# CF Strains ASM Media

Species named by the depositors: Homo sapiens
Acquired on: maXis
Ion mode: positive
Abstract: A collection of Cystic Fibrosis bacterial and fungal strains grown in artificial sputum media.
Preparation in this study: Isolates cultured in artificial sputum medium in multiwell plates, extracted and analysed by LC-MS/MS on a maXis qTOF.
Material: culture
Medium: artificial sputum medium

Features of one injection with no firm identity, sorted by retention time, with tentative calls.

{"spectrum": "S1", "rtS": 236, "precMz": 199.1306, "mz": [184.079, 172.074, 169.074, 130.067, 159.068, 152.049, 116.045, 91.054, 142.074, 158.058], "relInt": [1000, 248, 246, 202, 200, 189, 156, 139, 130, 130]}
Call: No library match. No formula scored well.

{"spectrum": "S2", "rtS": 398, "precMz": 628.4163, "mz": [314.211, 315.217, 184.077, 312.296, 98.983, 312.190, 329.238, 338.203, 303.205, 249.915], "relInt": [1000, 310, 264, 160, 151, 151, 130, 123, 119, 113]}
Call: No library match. Formula candidates: C30H63NO10P+ (score 0.08, explains 72%).

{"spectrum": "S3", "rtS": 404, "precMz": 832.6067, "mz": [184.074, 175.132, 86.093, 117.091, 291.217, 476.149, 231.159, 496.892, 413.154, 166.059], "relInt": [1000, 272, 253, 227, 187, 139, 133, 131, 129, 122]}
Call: Tentatively the lipid PS 39:1 (C45H86NO10P, [M+H]+).
Peak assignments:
- 117.091 C6H13O2+
- 175.132 C9H19O3+
- 184.074 C5H15NO4P+
- 231.159 C12H23O4+
- 291.217 C15H31O5+

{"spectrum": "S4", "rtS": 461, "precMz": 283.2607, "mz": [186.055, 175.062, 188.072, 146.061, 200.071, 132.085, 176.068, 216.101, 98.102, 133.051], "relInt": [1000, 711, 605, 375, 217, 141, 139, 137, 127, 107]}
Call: Ion formula probably C18H35O2+. This scan alone may not settle the call. Much of the strong signal is not assigned to this ion.

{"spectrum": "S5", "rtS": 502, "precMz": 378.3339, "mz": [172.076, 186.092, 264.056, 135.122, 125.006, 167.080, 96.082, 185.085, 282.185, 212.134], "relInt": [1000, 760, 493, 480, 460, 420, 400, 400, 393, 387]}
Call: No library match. No formula scored well. Low-mass fragments fit 96.082 C6H10N+.

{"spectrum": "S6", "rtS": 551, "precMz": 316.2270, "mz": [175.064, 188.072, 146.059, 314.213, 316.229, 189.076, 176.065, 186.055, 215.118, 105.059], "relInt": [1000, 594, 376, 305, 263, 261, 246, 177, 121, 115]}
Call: C20H30NO2+; most likely C20H29NO2 as [M+H]+. No structure assigned.
Peak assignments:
- 146.059 C9H8NO+
- 188.072 C11H10NO2+
- 316.229 C20H30NO2+ (precursor)

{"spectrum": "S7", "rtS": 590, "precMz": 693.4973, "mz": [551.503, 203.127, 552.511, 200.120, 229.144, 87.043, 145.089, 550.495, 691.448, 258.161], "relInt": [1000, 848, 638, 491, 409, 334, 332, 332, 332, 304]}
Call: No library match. No formula scored well. Low-mass fragments fit 87.043 C4H7O2+.

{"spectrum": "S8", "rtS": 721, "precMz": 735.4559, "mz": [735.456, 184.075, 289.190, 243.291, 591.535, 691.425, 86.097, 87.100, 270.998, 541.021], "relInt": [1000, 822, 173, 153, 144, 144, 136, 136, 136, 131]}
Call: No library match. No formula scored well. Low-mass fragments fit 86.097 C5H12N+.

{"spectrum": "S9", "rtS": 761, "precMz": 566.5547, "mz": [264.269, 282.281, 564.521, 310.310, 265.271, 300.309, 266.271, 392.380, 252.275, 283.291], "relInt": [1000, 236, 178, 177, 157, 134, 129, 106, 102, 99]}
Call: Likely the lipid Cer 36:1;O2 (C36H71NO3, [M+H]+).
Peak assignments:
- 264.269 C18H34N+
- 282.281 C18H36NO+
- 310.310 C20H40NO+
